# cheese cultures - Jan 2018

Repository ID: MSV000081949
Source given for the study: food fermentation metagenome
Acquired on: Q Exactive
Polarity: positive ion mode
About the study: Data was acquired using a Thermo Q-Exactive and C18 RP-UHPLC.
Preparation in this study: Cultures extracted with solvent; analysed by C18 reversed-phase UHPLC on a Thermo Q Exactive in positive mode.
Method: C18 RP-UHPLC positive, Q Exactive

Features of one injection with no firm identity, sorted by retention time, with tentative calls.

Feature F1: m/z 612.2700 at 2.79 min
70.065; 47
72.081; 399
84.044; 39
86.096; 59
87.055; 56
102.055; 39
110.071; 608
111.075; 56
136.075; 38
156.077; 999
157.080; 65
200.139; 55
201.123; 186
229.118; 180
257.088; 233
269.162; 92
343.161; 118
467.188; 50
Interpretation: Low-mass fragments fit 156.077 C6H10N3O2+, 110.071 C5H8N3+, 87.055 C3H7N2O+, 86.096 C5H12N+, 72.081 C4H10N+.

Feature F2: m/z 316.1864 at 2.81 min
60.045; 39
70.065; 213 (C4H8N+)
72.081; 43 (C4H10N+)
84.045; 23
84.081; 79 (C5H10N+)
86.096; 174 (C5H12N+)
87.055; 49 (C3H7N2O+)
110.071; 27
116.071; 999 (C5H10NO2+)
128.107; 22
129.102; 29
173.128; 565 (C8H17N2O2+ loss of C6H9NO3)
174.132; 22
188.071; 28
201.123; 77 (C9H17N2O3+ loss of C5H9NO2)
Interpretation: Likely formula C14H25N3O5 ([M+H]+, ion C14H26N3O5+). Likely class: Carboxylic acids and derivatives. Confidence 0.99.
Possible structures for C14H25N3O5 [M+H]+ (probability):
Ser-Ile-Pro, CCC(C)C(NC(=O)C(N)CO)C(=O)N1CCCC1C(=O)O 22%
Ser-Leu-Pro, CC(C)CC(NC(=O)C(N)CO)C(=O)N1CCCC1C(=O)O 17%
none of these 61%

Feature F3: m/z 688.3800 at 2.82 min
70.066; 140 (C4H8N+)
84.045; 232 (C4H6NO+)
86.060; 120 (C4H8NO+)
86.096; 260 (C5H12N+)
110.071; 875 (C5H8N3+)
130.050; 90 (C5H8NO3+)
131.081; 132 (C5H11N2O2+)
147.076; 107 (C5H11N2O3+)
148.062; 88 (C6H6N5+)
155.093; 470 (C6H11N4O+)
213.123; 999 (C10H17N2O3+)
248.116; 93
249.098; 377 (C11H13N4O3+)
266.124; 574
339.202; 80
460.832; 80
476.263; 105
602.566; 71
Interpretation: Likely formula C32H49N9O8 ([M+H]+, ion C32H50N9O8+). Likely class: Polypeptides. Confidence 0.87.

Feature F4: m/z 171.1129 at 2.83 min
69.070; 98 (C5H9+ loss of C3H6N2O2)
72.045; 215 (C3H6NO+ loss of C5H9NO)
72.081; 35
75.055; 284 (C2H7N2O+ loss of C6H8O)
83.086; 64 (C6H11+ loss of C2H4N2O2)
86.096; 999 (C5H12N+ loss of C3H3NO2)
88.953; 70
89.071; 335 (C3H9N2O+ loss of C5H6O)
89.940; 118
97.008; 78
107.950; 119
120.024; 49
125.961; 174
130.008; 73
130.966; 317
143.118; 407 (C7H15N2O+ loss of CO)
148.018; 107
148.977; 768
Interpretation: Likely formula C8H14N2O2 ([M+H]+, ion C8H15N2O2+). Confidence 0.70.
Possible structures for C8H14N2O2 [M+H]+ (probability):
2-methyl-5-propan-2-yl-2,5-dihydropyrazine-3,6-diol, CC1N=C(O)C(C(C)C)N=C1O 6%
3-(2-methylpropyl)piperazine-2,5-dione, CC(C)CC1NC(=O)CNC1=O 4%
none of these 90%

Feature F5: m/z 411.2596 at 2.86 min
70.065; 430 (C4H8N+)
72.081; 139 (C4H10N+)
86.097; 42 (C5H12N+)
116.070; 157 (C5H10NO2+)
129.102; 21
171.149; 95 (C9H19N2O+)
213.123; 999 (C10H17N2O3+ loss of C10H18N2O2)
214.126; 63
Interpretation: Likely CC(C)C(N)C(=O)NC(C(=O)N1CCCC1C(=O)N1CCCC1C(=O)O)C(C)C or a close isomer (C20H34N4O5, [M+H]+). Likely class: Polypeptides. Confidence 0.76.
Possible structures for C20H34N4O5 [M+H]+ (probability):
CC(C)C(N)C(=O)NC(C(=O)N1CCCC1C(=O)N1CCCC1C(=O)O)C(C)C 76%
none of these 24%

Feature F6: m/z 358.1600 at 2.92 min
70.065; 999 (C4H8N+)
72.081; 71 (C4H10N+)
84.044; 149 (C4H6NO+)
84.081; 104 (C5H10N+)
86.097; 275 (C5H12N+)
88.039; 86 (C3H6NO2+)
102.055; 42 (C4H8NO2+)
110.071; 56 (C5H8N3+)
116.034; 48 (C4H6NO3+)
116.071; 51 (C5H10NO2+)
120.081; 47 (C8H10N+)
129.102; 86 (C6H13N2O+)
132.102; 49 (C6H14NO2+)
134.045; 275 (C4H8NO4+)
197.128; 231 (C10H17N2O2+ loss of C5H7NO5)
199.108; 266 (C9H15N2O3+ loss of C6H9NO4)
227.103; 218 (C10H15N2O4+ loss of C5H9NO3)
243.134; 107 (C11H19N2O4+ loss of C4H5NO3)
Interpretation: Likely formula C15H23N3O7 ([M+H]+, ion C15H24N3O7+). Confidence 0.76.

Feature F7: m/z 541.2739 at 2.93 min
70.065; 96 (C4H8N+)
84.081; 146 (C5H10N+)
86.097; 78 (C5H12N+)
110.071; 65 (C5H8N3+)
123.053; 92 (C4H8N2NaO+)
129.102; 93 (C6H13N2O+)
151.084; 80 (C6H12N2NaO+)
168.074; 82 (C5H11N3NaO2+)
169.058; 71 (C5H10N2NaO3+)
188.068; 60 (C9H11NNaO2+)
245.113; 31
261.132; 86
279.142; 394 (C11H20N4NaO3+)
297.153; 168
398.216; 136 (C19H29N5NaO3+ loss of C6H9NO3)
444.223; 280
523.263; 83 (C25H36N6NaO5+ loss of H2O)
541.274; 999 (C25H38N6NaO6+ (precursor))
Interpretation: Best ion formula, uncertain: C25H38N6NaO6+. Confidence 0.80.

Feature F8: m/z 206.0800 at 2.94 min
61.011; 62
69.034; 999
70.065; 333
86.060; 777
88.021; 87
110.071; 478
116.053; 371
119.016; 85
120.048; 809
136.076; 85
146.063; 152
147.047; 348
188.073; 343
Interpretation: Low-mass fragments fit 136.076 C8H10NO+, 110.071 C5H8N3+, 86.060 C4H8NO+, 70.065 C4H8N+, 69.034 C4H5O+.

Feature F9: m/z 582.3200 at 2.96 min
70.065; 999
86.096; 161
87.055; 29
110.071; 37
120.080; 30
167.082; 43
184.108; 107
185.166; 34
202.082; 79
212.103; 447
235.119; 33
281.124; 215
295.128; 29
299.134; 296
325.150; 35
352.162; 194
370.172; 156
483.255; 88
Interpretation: Low-mass fragments fit 86.096 C5H12N+, 70.065 C4H8N+.

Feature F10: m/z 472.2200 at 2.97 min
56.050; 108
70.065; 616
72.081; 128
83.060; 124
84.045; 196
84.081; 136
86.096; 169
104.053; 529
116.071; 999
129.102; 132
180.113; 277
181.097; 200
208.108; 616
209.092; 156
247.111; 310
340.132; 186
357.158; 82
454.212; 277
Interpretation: Low-mass fragments fit 129.102 C6H13N2O+, 116.071 C5H10NO2+, 86.096 C5H12N+, 84.081 C5H10N+, 84.045 C4H6NO+, 83.060 C4H7N2+, 72.081 C4H10N+, 70.065 C4H8N+, 56.050 C3H6N+. Ranked ion formulas (unconfirmed): C26H31N3NaO4+, score 0.23.

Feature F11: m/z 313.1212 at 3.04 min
70.065; 123 (C4H8N+)
72.081; 76 (C4H10N+)
73.011; 229 (C3H5S+)
84.044; 95 (C4H6NO+)
86.096; 108 (C5H12N+)
102.055; 73 (C4H8NO2+)
112.076; 246 (C6H10NO+)
120.048; 816 (C4H10NOS+ loss of C10H11NO3)
121.028; 170 (C7H5O2+ loss of C7H16N2O2S)
132.048; 273 (C5H10NOS+ loss of C9H11NO3)
146.060; 81 (C9H8NO+ loss of C5H13NO3S)
158.063; 999 (C7H12NOS+ loss of C7H9NO3)
174.055; 281 (C10H8NO2+ loss of C4H13NO2S)
175.090; 240 (C7H15N2OS+ loss of C7H6O3)
176.071; 184 (C10H10NO2+ loss of C4H11NO2S)
206.027; 108
295.111; 385 (C14H19N2O3S+ loss of H2O)
313.121; 70 (C14H21N2O4S+ (precursor))
Interpretation: Likely formula C14H20N2O4S ([M+H]+, ion C14H21N2O4S+). Confidence 0.78.

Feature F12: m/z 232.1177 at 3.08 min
57.070; 250 (C4H9+ loss of C6H9NO5)
69.034; 67 (C4H5O+ loss of C6H13NO4)
70.065; 56 (C4H8N+ loss of C6H10O5)
71.049; 42 (C4H7O+ loss of C6H11NO4)
84.081; 240 (C5H10N+ loss of C5H8O5)
85.065; 238 (C5H9O+ loss of C5H9NO4)
86.096; 98 (C5H12N+ loss of C5H6O5)
87.044; 50 (C4H7O2+ loss of C6H11NO3)
95.049; 65 (C6H7O+ loss of C4H11NO4)
102.055; 376 (C4H8NO2+ loss of C6H10O3)
113.060; 320 (C6H9O2+ loss of C4H9NO3)
115.039; 67 (C5H7O3+ loss of C5H11NO2)
120.065; 277 (C4H10NO3+ loss of C6H8O2)
120.081; 46 (C8H10N+ loss of C2H8O5)
129.102; 43
130.050; 999 (C5H8NO3+ loss of C5H10O2)
148.060; 255 (C5H10NO4+ loss of C5H8O)
232.118; 107 (C10H18NO5+ (precursor))
Interpretation: Likely formula C10H17NO5 ([M+H]+, ion C10H18NO5+). Likely class: Carboxylic acids and derivatives. Confidence 0.84.

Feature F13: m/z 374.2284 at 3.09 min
70.065; 72 (C4H8N+)
72.081; 41 (C4H10N+)
84.044; 22
84.081; 106 (C5H10N+)
86.096; 999 (C5H12N+)
87.100; 29
102.055; 21
110.071; 31
129.102; 46 (C6H13N2O+)
130.050; 26
148.060; 118 (C5H10NO4+)
199.180; 457 (C11H23N2O+ loss of C6H9NO5)
200.184; 32
227.175; 157 (C12H23N2O2+ loss of C5H9NO4)
261.144; 86 (C11H21N2O5+ loss of C6H11NO)
Interpretation: Tentatively Ile-Ile-Glu, CCC(C)C(N)C(=O)NC(C(=O)NC(CCC(=O)O)C(=O)O)C(C)CC or a related isomer (C17H31N3O6, [M+H]+). Confidence 0.51.
Possible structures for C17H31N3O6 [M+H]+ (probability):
Ile-Ile-Glu, CCC(C)C(N)C(=O)NC(C(=O)NC(CCC(=O)O)C(=O)O)C(C)CC 17%
Leu-Leu-Glu, CC(C)CC(N)C(=O)NC(CC(C)C)C(=O)NC(CCC(=O)O)C(=O)O 10%
Ile-Leu-Glu, CCC(C)C(N)C(=O)NC(CC(C)C)C(=O)NC(CCC(=O)O)C(=O)O 7%
Leu-Ile-Glu, CCC(C)C(NC(=O)C(N)CC(C)C)C(=O)NC(CCC(=O)O)C(=O)O 5%
none of these 61%

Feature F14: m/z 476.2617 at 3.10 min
70.065; 54 (C4H8N+)
84.044; 33
86.096; 68 (C5H12N+)
110.071; 999 (C5H8N3+)
129.102; 29
138.066; 29
155.093; 411 (C6H11N4O+)
209.092; 29
221.103; 60 (C10H13N4O2+)
248.114; 75 (C11H14N5O2+)
249.098; 226 (C11H13N4O3+)
266.125; 423 (C11H16N5O3+)
267.128; 30
322.176; 39
328.140; 40
334.187; 31
339.202; 45 (C16H27N4O4+ loss of C6H7N3O)
476.260; 56 (C22H34N7O5+ (precursor))
Interpretation: Likely formula C22H33N7O5 ([M+H]+, ion C22H34N7O5+). Confidence 0.71.
Possible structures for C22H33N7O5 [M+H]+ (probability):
CC(C)CC1NC(=O)C2CCCN2C(=O)C(CCC(N)=O)NC(=O)C(Cc2cnc[nH]2)NC1=O (in silico) 6%
CCC(C)C1NC(=O)C2CCCN2C(=O)C(CCC(N)=O)NC(=O)C(Cc2cnc[nH]2)NC1=O (in silico) 6%
none of these 88%

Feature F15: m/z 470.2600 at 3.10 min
70.065; 471 (C4H8N+)
72.081; 999 (C4H10N+)
84.044; 472 (C4H6NO+)
84.081; 135 (C5H10N+)
86.097; 744 (C5H12N+)
101.071; 389 (C4H9N2O+)
129.066; 158 (C5H9N2O2+)
129.102; 131 (C6H13N2O+)
195.076; 225 (C9H11N2O3+)
212.103; 291 (C9H14N3O3+)
213.086; 159 (C9H13N2O4+)
230.113; 346 (C9H16N3O4+)
240.098; 514 (C10H14N3O4+)
241.082; 235 (C10H13N2O5+)
258.108; 557 (C10H16N3O5+)
339.166; 319 (C15H23N4O5+ loss of C6H13NO2)
340.147; 143
357.177; 436 (C15H25N4O6+ loss of C6H11NO)
Interpretation: Best ion formula, uncertain: C21H36N5O7+. Confidence 0.62.

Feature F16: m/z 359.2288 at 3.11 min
72.081; 312 (C4H10N+)
83.060; 200 (C4H7N2+)
84.044; 162 (C4H6NO+)
86.096; 789 (C5H12N+)
101.071; 92 (C4H9N2O+)
120.081; 46 (C8H10N+)
129.066; 45 (C5H9N2O2+)
132.102; 959 (C6H14NO2+)
138.091; 116 (C8H12NO+)
155.118; 127 (C8H15N2O+)
182.129; 999 (C9H16N3O+ loss of C7H15NO4)
183.113; 906 (C9H15N2O2+ loss of C7H16N2O3)
184.116; 46
200.139; 416 (C9H18N3O2+ loss of C7H13NO3)
210.124; 324 (C10H16N3O2+ loss of C6H15NO3)
211.107; 101 (C10H15N2O3+ loss of C6H16N2O2)
228.134; 160 (C10H18N3O3+ loss of C6H13NO2)
341.218; 320 (C16H29N4O4+ loss of H2O)
Interpretation: Tentatively Gln-Val-Leu, CC(C)CC(NC(=O)C(NC(=O)C(N)CCC(N)=O)C(C)C)C(=O)O or a related isomer (C16H30N4O5, [M+H]+). Confidence 0.52.
Possible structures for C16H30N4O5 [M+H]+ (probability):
Gln-Val-Leu, CC(C)CC(NC(=O)C(NC(=O)C(N)CCC(N)=O)C(C)C)C(=O)O 33%
Gln-Val-Ile, CCC(C)C(NC(=O)C(NC(=O)C(N)CCC(N)=O)C(C)C)C(=O)O 12%
none of these 55%

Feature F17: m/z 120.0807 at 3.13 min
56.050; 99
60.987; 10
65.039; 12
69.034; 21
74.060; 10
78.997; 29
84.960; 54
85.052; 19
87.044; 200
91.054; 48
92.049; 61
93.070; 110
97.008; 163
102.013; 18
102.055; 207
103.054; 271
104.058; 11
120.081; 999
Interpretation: The ion is C8H10N+. May be an in-source fragment.

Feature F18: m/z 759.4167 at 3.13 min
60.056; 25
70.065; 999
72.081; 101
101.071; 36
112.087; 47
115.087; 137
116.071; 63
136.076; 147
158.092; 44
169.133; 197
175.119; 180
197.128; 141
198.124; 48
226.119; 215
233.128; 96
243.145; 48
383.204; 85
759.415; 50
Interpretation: Low-mass fragments fit 169.133 C9H17N2O+, 136.076 C8H10NO+, 116.071 C5H10NO2+, 115.087 C5H11N2O+, 72.081 C4H10N+, 70.065 C4H8N+. Ranked ion formulas (unconfirmed): C39H59N4O11+, score 0.10.

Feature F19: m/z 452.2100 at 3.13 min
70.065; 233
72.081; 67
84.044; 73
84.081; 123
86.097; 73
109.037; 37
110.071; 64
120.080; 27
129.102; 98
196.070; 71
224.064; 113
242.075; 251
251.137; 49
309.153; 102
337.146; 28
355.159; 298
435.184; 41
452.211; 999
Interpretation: Precursor loses NH3 to 435.184. Low-mass fragments fit 129.102 C6H13N2O+, 120.080 C8H10N+, 110.071 C5H8N3+, 86.097 C5H12N+, 84.081 C5H10N+, 84.044 C4H6NO+, 72.081 C4H10N+, 70.065 C4H8N+.

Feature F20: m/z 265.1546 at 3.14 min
55.055; 46 (C4H7+)
72.081; 999 (C4H10N+ loss of C10H11NO3)
73.084; 20
116.071; 32
120.081; 114 (C8H10N+ loss of C6H11NO3)
121.084; 21
166.086; 141 (C9H12NO2+ loss of C5H9NO)
265.154; 23 (C14H21N2O3+ (precursor))
Interpretation: Likely Valylphenylalanine, CC(C)C(N)C(=O)NC(Cc1ccccc1)C(=O)O or a close isomer (C14H20N2O3, [M+H]+). Likely class: Carboxylic acids and derivatives. Confidence 0.86.
Possible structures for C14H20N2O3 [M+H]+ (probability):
Valylphenylalanine, CC(C)C(N)C(=O)NC(Cc1ccccc1)C(=O)O 48%
none of these 52%

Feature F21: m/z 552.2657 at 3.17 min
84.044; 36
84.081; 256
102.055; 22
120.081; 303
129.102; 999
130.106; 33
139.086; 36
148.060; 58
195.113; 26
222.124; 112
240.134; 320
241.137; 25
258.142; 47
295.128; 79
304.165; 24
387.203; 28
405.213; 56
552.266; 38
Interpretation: Low-mass fragments fit 129.102 C6H13N2O+, 120.081 C8H10N+, 84.081 C5H10N+. Ranked ion formulas (unconfirmed): C25H38N5O9+, score 0.40.

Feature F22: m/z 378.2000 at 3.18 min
70.065; 999 (C4H8N+)
71.069; 22
72.081; 135 (C4H10N+)
84.081; 36
86.097; 42 (C5H12N+)
98.060; 22
110.071; 26
116.071; 25
120.081; 26
129.102; 32
136.076; 49 (C8H10NO+)
169.133; 141 (C9H17N2O+)
182.081; 39
197.128; 108 (C10H17N2O2+ loss of C9H11NO3)
231.098; 35
279.134; 615 (C14H19N2O4+ loss of C5H9NO)
280.137; 52
378.203; 77 (C19H28N3O5+ (precursor))
Interpretation: Tentatively Val-Pro-Tyr, CC(C)C(N)C(=O)N1CCCC1C(=O)NC(Cc1ccc(O)cc1)C(=O)O or a related isomer (C19H27N3O5, [M+H]+). Likely class: Carboxylic acids and derivatives. Confidence 0.67.
Possible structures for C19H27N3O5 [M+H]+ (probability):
Val-Pro-Tyr, CC(C)C(N)C(=O)N1CCCC1C(=O)NC(Cc1ccc(O)cc1)C(=O)O 67%
none of these 33%

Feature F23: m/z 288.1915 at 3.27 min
69.070; 45 (C5H9+)
70.065; 34
72.081; 71 (C4H10N+)
86.096; 999 (C5H12N+)
87.100; 30
118.086; 65 (C5H12NO2+ loss of C8H14N2O2)
129.102; 74 (C6H13N2O+ loss of C7H13NO3)
143.118; 37
171.113; 118 (C8H15N2O2+ loss of C5H11NO2)
175.108; 121 (C7H15N2O3+ loss of C6H11NO)
Interpretation: Tentatively Ile-Gly-Val, CCC(C)C(N)C(=O)NCC(=O)NC(C(=O)O)C(C)C or a related isomer (C13H25N3O4, [M+H]+). Likely class: Polypeptides. Confidence 0.57.
Possible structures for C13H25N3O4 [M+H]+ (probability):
Ile-Gly-Val, CCC(C)C(N)C(=O)NCC(=O)NC(C(=O)O)C(C)C 57%
Leu-Gly-Val, CC(C)CC(N)C(=O)NCC(=O)NC(C(=O)O)C(C)C 6%
none of these 37%

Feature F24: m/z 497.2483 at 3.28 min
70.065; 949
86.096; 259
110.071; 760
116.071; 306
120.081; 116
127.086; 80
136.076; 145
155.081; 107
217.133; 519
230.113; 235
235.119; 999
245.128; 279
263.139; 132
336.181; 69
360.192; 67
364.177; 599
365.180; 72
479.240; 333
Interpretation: Low-mass fragments fit 155.081 C7H11N2O2+, 136.076 C8H10NO+, 127.086 C6H11N2O+, 120.081 C8H10N+, 116.071 C5H10NO2+, 110.071 C5H8N3+, 86.096 C5H12N+, 70.065 C4H8N+.

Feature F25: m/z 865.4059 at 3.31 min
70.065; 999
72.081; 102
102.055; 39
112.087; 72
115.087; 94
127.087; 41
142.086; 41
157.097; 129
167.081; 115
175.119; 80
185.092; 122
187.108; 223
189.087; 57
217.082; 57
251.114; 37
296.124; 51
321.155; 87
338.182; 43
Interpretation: Low-mass fragments fit 167.081 C8H11N2O2+, 157.097 C7H13N2O2+, 115.087 C5H11N2O+, 112.087 C5H10N3+, 72.081 C4H10N+, 70.065 C4H8N+.
